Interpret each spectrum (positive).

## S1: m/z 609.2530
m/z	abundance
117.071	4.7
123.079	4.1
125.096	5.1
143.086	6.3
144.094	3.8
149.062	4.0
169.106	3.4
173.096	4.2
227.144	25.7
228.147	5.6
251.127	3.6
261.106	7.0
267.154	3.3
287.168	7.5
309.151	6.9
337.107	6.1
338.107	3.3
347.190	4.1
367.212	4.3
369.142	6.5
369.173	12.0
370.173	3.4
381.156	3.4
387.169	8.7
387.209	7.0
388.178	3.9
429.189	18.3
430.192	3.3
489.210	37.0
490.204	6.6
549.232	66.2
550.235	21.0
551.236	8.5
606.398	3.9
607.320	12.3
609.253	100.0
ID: Ion C28H42NaO13+, likely [M+Na]+ of C28H42O13; structure open. A better scan would help confirm this. Estimated probability 0.86. Eluted at 5.3 min.
Peak assignments: 117.071 C9H9+; 125.096 C8H13O+; 143.086 C11H11+; 149.062 C9H9O2+; 227.144 C16H19O+; 287.168 C18H23O3+; 309.151 C20H21O3+; 347.190 C20H27O5+; 369.142 C14H25O11+; 369.173 C15H29O10+; 387.169 C18H27O9+; 429.189 C22H30NaO7+; 549.232 C26H38NaO11+; 609.253 precursor

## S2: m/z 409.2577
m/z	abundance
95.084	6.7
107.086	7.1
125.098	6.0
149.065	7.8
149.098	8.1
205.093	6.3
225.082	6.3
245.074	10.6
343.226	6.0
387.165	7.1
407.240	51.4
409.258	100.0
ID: Tentative composition C23H37O6+. A better scan would help confirm this. Eluted at 5.3 min.

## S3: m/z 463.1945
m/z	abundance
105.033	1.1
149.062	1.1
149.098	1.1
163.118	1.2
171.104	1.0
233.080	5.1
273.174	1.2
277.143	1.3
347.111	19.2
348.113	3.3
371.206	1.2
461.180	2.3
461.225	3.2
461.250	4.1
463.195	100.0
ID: Ion C22H32NaO9+, likely [M+Na]+ of C22H32O9; structure open. Estimated probability 0.85. Eluted at 5.3 min.
Peak assignments: 149.098 C10H13O+; 171.104 C9H15O3+; 347.111 C16H20NaO7+; 463.195 precursor

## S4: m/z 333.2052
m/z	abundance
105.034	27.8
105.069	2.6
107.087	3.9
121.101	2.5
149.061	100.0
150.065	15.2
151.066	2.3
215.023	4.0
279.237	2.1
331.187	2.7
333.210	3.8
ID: Ion C20H29O4+, likely [M+H]+ of C20H28O4; structure open. A better scan would help confirm this. Estimated probability 0.75. Eluted at 5.5 min.
Peak assignments: 105.034 C7H5O+; 149.061 C9H9O2+; 333.210 precursor

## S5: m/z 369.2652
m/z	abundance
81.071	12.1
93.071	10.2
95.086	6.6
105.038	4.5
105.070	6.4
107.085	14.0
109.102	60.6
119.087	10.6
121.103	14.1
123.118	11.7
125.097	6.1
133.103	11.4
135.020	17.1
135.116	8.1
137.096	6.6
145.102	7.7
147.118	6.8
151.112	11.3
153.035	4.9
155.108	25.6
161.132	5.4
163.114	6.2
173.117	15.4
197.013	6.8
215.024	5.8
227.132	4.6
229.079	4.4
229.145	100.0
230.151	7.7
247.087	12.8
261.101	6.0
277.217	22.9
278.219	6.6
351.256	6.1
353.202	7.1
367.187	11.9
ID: Ion C21H37O5+, likely [M+H]+ of C21H36O5; structure open. Estimated probability 0.76. Eluted at 5.5 min.
Peak assignments: 81.071 C6H9+; 93.071 C7H9+; 95.086 C7H11+; 105.070 C8H9+; 107.085 C8H11+; 109.102 C8H13+; 119.087 C9H11+; 121.103 C9H13+; 123.118 C9H15+; 125.097 C8H13O+; 133.103 C10H13+; 135.116 C10H15+; 137.096 C9H13O+; 145.102 C11H13+; 147.118 C11H15+; 151.112 C10H15O+; 155.108 C9H15O2+; 161.132 C12H17+; 173.117 C9H17O3+; 229.145 C12H21O4+; 277.217 C18H29O2+; 351.256 C21H35O4+

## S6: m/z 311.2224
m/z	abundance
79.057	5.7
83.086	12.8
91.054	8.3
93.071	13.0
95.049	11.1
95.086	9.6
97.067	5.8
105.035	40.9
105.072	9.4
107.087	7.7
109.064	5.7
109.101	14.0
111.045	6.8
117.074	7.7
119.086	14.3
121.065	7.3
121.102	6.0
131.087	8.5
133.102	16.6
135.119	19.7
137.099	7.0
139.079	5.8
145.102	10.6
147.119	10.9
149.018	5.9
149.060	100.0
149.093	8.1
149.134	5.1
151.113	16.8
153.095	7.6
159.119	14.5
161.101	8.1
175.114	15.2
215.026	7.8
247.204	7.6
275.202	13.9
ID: Tentative composition C18H31O4+. Estimated probability 0.83. Eluted at 5.5 min.
Peak assignments: 83.086 C6H11+; 91.054 C7H7+; 93.071 C7H9+; 95.049 C6H7O+; 95.086 C7H11+; 97.067 C6H9O+; 105.035 C7H5O+; 105.072 C8H9+; 107.087 C8H11+; 109.064 C7H9O+; 109.101 C8H13+; 111.045 C6H7O2+; 119.086 C9H11+; 121.065 C8H9O+; 121.102 C9H13+; 131.087 C10H11+; 133.102 C10H13+; 145.102 C11H13+; 149.060 C9H9O2+; 149.134 C11H17+; 151.113 C10H15O+; 159.119 C12H15+; 247.204 C17H27O+; 275.202 C18H27O2+

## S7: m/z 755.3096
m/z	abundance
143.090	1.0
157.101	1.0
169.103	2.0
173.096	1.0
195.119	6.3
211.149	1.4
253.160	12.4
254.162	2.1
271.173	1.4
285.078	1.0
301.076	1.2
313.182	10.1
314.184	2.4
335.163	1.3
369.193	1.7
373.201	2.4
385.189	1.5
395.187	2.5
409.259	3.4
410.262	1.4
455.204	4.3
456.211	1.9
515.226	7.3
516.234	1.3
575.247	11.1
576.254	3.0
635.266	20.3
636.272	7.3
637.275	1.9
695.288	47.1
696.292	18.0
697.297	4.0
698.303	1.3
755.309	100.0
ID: Tentative composition C34H52NaO17+. Estimated probability 0.67. Eluted at 5.5 min.
Peak assignments: 169.103 C13H13+; 195.119 C15H15+; 253.160 C18H21O+; 455.204 C24H32NaO7+; 575.247 C28H40NaO11+; 695.288 C32H48NaO15+; 755.309 precursor

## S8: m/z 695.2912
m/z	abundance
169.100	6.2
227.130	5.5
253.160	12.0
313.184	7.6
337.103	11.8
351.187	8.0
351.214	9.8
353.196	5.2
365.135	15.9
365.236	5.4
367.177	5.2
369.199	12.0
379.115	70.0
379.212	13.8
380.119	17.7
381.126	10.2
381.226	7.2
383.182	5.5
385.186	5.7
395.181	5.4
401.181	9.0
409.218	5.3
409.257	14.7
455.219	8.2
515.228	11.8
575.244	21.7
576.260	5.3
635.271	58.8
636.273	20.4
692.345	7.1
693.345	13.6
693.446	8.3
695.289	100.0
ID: Ion C32H48NaO15+, likely [M+Na]+ of C32H48O15; structure open. A better scan would help confirm this. Estimated probability 0.75. Eluted at 5.6 min.
Peak assignments: 227.130 C12H19O4+; 365.236 C21H33O5+; 395.181 C22H28NaO5+; 515.228 C26H36NaO9+; 695.289 precursor

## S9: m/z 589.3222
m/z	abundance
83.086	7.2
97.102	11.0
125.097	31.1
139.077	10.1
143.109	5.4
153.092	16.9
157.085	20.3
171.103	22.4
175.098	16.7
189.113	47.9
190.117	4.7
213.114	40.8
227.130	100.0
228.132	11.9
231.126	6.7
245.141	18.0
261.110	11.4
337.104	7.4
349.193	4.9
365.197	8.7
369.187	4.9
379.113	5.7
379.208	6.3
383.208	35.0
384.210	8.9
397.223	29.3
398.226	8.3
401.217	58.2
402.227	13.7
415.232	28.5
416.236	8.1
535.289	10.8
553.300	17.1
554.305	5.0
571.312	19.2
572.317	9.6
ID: Tentative composition C29H49O12+. Eluted at 5.6 min.
Peak assignments: 83.086 C6H11+; 97.102 C7H13+; 125.097 C8H13O+; 139.077 C8H11O2+; 143.109 C8H15O2+; 153.092 C9H13O2+; 157.085 C8H13O3+; 171.103 C9H15O3+; 175.098 C8H15O4+; 189.113 C9H17O4+; 213.114 C11H17O4+; 227.130 C12H19O4+; 231.126 C11H19O5+; 245.141 C12H21O5+; 261.110 C15H17O4+; 365.197 C20H29O6+; 379.208 C21H31O6+; 383.208 C20H31O7+; 397.223 C21H33O7+; 401.217 C20H33O8+; 415.232 C21H35O8+; 535.289 C29H43O9+; 553.300 C29H45O10+; 571.312 C29H47O11+

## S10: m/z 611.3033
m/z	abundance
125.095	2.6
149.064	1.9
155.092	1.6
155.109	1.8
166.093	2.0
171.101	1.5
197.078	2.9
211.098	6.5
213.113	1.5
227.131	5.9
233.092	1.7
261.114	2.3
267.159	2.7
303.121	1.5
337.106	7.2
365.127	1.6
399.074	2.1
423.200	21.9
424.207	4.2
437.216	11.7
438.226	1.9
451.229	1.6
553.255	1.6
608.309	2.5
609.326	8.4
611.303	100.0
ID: Ion C29H48NaO12+, likely [M+Na]+ of C29H48O12; structure open. Estimated probability 0.79. Eluted at 5.6 min.
Peak assignments: 155.109 C9H15O2+; 197.078 C8H14NaO4+; 211.098 C11H15O4+; 213.113 C11H17O4+; 261.114 C15H17O4+; 611.303 precursor

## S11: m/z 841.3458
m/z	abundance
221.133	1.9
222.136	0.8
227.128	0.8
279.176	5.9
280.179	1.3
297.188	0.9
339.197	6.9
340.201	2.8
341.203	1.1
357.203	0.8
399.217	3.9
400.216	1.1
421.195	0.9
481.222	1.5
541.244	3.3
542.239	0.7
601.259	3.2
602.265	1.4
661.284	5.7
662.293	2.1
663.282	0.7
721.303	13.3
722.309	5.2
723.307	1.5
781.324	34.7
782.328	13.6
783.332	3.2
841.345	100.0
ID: Precursor loses C2H4O2 to 781.324, C6H12O6 to 661.284. Eluted at 5.7 min.

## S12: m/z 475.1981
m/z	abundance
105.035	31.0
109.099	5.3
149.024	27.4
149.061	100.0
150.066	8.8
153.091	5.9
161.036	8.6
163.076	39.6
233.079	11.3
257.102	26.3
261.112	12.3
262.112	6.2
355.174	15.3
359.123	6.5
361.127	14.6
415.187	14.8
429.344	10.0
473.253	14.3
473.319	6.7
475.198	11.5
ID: Tentative composition C25H31O9+. This ion alone may not settle the call. Estimated probability 0.66. Eluted at 5.7 min.
Peak assignments: 105.035 C7H5O+; 149.024 C8H5O3+; 149.061 C9H9O2+; 153.091 C9H13O2+; 163.076 C10H11O2+; 233.079 C13H13O4+; 257.102 C12H17O6+; 261.112 C15H17O4+; 355.174 C18H27O7+; 361.127 C19H21O7+; 475.198 precursor

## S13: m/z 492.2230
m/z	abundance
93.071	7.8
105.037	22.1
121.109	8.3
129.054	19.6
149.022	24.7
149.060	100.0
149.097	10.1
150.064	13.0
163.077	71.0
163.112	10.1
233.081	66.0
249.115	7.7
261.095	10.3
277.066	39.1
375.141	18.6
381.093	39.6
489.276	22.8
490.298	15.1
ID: Ion C25H34NO9+, likely [M+NH4]+ of C25H30O9; structure open. Class: Benzene and substituted derivatives. This ion alone may not settle the call. Estimated probability 0.83. Eluted at 5.7 min.
Peak assignments: 93.071 C7H9+; 129.054 C6H9O3+; 149.022 C8H5O3+; 149.060 C9H9O2+; 149.097 C10H13O+; 163.077 C10H11O2+; 163.112 C11H15O+; 233.081 C13H13O4+; 261.095 C11H17O7+; 375.141 C20H23O7+

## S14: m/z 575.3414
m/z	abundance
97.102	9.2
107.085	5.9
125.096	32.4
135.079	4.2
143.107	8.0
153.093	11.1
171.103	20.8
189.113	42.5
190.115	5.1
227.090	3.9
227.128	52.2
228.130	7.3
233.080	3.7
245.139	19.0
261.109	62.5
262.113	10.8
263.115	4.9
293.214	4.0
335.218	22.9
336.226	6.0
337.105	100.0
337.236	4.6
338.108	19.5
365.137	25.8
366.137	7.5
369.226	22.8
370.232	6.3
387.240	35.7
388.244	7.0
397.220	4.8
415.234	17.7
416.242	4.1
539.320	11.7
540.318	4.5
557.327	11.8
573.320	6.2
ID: Tentative composition C29H51O11+. Estimated probability 0.72. Eluted at 5.7 min.
Peak assignments: 97.102 C7H13+; 107.085 C8H11+; 125.096 C8H13O+; 135.079 C9H11O+; 143.107 C8H15O2+; 171.103 C9H15O3+; 189.113 C9H17O4+; 227.128 C12H19O4+; 245.139 C12H21O5+; 335.218 C20H31O4+; 337.236 C20H33O4+; 369.226 C20H33O6+; 387.240 C20H35O7+; 397.220 C21H33O7+; 415.234 C21H35O8+; 539.320 C29H47O9+; 557.327 C29H49O10+

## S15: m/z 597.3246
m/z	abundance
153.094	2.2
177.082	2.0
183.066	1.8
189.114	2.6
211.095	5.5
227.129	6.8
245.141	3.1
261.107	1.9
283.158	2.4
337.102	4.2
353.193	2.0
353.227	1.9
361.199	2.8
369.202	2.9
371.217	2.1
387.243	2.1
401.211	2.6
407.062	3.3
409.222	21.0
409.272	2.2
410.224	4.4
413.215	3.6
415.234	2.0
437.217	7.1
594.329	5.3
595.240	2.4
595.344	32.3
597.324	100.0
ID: The ion is C29H50NaO11+. Eluted at 5.7 min.

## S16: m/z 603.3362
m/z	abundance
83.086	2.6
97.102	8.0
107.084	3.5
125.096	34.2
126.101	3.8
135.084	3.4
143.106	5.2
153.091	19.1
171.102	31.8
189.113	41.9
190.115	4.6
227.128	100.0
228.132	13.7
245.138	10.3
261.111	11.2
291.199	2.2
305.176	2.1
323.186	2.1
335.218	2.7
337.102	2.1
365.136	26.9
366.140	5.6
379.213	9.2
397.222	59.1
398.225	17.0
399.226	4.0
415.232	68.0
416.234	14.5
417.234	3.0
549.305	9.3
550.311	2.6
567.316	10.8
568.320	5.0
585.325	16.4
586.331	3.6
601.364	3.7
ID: Tentative composition C30H51O12+. Eluted at 5.8 min.
Peak assignments: 97.102 C7H13+; 125.096 C8H13O+; 143.106 C8H15O2+; 153.091 C9H13O2+; 171.102 C9H15O3+; 189.113 C9H17O4+; 227.128 C12H19O4+; 245.138 C12H21O5+; 261.111 C15H17O4+; 379.213 C21H31O6+; 397.222 C21H33O7+; 415.232 C21H35O8+; 549.305 C30H45O9+; 567.316 C30H47O10+; 585.325 C30H49O11+

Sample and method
Species: Homo sapiens
MS platform: maXis
Preparation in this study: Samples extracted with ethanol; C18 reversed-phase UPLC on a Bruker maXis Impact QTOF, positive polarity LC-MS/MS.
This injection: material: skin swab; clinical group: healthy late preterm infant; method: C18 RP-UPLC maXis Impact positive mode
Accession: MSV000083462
